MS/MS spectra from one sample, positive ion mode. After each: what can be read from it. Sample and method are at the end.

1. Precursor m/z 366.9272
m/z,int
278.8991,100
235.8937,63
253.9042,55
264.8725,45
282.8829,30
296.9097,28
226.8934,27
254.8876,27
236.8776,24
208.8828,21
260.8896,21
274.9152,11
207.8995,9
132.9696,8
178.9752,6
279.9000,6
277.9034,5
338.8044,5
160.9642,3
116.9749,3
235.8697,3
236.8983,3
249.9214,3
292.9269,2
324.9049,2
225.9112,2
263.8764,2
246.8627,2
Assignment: Likely inorganic or metal-containing ion. Retention time: 12.2 min.

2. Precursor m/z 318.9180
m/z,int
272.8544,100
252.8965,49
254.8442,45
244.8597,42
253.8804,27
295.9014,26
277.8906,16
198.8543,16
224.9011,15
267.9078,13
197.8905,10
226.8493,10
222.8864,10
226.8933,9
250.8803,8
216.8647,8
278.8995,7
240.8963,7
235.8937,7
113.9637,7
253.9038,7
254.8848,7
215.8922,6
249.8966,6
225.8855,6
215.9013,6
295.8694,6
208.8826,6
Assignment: Likely inorganic or metal-containing ion. Retention time: 12.2 min.

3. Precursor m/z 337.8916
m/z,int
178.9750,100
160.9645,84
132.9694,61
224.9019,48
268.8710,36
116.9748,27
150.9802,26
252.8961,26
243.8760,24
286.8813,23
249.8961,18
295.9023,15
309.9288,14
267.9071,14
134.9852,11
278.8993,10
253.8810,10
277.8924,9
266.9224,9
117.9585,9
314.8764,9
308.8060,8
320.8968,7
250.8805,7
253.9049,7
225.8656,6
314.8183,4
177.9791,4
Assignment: Likely inorganic or metal-containing ion. Retention time: 12.3 min.

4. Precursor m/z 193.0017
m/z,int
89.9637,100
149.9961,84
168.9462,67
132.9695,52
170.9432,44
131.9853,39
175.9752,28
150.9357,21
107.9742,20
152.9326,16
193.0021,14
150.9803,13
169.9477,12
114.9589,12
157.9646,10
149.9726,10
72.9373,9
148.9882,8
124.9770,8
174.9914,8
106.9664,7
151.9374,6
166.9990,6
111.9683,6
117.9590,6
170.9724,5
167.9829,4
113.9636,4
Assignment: Likely inorganic or metal-containing ion. Retention time: 12.3 min.

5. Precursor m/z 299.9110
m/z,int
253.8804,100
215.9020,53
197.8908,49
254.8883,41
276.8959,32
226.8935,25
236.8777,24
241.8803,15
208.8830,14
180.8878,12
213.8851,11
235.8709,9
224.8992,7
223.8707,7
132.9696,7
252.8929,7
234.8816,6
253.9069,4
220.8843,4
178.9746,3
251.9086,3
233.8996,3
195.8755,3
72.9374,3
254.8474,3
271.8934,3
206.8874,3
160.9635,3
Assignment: Likely inorganic or metal-containing ion. Retention time: 12.3 min.

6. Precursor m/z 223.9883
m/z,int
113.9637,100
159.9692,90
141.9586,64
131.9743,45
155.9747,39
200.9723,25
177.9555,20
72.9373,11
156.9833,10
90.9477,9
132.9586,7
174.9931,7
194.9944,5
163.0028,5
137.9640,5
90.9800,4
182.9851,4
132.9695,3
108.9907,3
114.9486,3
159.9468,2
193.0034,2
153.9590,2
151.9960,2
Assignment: Likely inorganic or metal-containing ion. Retention time: 12.3 min.

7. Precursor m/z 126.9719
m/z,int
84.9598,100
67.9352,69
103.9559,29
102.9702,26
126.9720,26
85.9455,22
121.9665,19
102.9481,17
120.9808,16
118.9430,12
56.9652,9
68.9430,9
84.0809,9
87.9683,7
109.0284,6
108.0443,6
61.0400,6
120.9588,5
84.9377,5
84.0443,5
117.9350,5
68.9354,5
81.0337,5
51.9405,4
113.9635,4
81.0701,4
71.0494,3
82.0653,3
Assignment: Likely inorganic or metal-containing ion. Retention time: 12.3 min.

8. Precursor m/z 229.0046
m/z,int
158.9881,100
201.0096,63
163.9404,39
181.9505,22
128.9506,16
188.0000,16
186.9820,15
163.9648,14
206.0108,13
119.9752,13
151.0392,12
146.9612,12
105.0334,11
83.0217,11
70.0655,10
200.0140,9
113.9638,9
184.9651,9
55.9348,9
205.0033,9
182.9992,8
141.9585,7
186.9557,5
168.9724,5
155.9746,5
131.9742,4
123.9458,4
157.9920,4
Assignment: Mass differences fit CO to 201.0096. Retention time: 12.3 min.

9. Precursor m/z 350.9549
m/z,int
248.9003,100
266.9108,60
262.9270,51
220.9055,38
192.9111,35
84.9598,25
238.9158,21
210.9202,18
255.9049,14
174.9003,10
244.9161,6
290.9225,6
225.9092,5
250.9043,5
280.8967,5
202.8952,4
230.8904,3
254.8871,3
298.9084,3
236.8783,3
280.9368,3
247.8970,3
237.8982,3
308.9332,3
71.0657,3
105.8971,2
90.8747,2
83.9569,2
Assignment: Likely inorganic or metal-containing ion. Retention time: 12.3 min.

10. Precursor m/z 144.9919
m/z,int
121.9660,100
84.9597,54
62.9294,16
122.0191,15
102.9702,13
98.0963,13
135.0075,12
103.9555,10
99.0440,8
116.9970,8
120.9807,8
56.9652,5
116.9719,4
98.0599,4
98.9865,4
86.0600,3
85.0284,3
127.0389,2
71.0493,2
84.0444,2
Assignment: Likely inorganic or metal-containing ion. A better scan would help confirm this. Retention time: 12.3 min.

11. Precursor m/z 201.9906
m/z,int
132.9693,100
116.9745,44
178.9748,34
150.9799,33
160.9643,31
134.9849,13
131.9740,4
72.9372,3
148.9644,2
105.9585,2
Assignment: Likely inorganic or metal-containing ion. Retention time: 12.3 min.

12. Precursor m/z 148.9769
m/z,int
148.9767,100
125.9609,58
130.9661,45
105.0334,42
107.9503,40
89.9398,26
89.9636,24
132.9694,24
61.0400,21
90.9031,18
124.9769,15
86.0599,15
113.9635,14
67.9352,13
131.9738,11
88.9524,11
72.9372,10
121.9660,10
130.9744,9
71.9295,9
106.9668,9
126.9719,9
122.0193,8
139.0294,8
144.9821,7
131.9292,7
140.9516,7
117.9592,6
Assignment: Likely iron adduct ion: FeC2H7NO3+. Retention time: 12.3 min.

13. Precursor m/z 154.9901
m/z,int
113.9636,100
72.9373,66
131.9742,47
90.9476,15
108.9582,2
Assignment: Likely inorganic or metal-containing ion. Retention time: 12.4 min.

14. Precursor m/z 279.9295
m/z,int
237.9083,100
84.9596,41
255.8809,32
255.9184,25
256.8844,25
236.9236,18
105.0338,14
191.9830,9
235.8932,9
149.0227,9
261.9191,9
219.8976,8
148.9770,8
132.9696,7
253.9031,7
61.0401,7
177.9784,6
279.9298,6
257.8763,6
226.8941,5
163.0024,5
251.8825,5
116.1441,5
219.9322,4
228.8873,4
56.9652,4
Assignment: Likely inorganic or metal-containing ion. Retention time: 12.4 min.

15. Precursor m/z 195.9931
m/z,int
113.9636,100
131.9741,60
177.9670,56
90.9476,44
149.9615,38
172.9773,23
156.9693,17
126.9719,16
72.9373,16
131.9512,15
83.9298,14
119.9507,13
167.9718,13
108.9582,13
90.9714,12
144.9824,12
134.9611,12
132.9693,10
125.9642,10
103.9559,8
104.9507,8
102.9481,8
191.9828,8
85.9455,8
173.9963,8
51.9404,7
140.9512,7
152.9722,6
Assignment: Likely inorganic or metal-containing ion. Retention time: 12.4 min.

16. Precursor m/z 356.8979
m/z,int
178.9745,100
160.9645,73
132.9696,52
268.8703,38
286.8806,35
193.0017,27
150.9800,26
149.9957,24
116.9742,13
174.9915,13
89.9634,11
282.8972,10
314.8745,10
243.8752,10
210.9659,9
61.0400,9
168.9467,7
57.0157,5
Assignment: Likely inorganic or metal-containing ion. Retention time: 12.4 min.

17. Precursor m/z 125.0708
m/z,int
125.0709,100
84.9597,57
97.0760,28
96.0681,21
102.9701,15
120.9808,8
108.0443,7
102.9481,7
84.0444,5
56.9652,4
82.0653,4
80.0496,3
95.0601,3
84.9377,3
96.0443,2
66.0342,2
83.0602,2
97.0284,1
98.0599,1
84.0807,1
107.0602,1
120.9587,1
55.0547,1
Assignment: Mass differences fit NH3 to 108.0443, CO to 97.0760. Fragments: 108.0443 C6H6NO+, 97.0760 C5H9N2+. Likely formula C6H8N2O ([M+H]+, ion C6H9N2O+). Retention time: 12.4 min.

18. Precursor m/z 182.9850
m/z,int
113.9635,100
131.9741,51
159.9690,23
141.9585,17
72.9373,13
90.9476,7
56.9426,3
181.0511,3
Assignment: Likely inorganic or metal-containing ion. Retention time: 12.4 min.

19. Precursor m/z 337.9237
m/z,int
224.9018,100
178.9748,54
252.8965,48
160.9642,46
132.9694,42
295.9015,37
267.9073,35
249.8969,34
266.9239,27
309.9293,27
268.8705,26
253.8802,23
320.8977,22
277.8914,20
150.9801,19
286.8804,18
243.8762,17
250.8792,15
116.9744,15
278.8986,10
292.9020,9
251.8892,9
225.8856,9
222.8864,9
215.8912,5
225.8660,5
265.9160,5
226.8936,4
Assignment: Likely inorganic or metal-containing ion. Retention time: 12.4 min.

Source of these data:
Sample origin: Homo sapiens
MS platform: Q Exactive
Method: C18 RP-UHPLC, positive mode, Q Exactive
Material: urine
Title: IIN - Seed Urine Data
Tags: Urine, Diabetes, Human
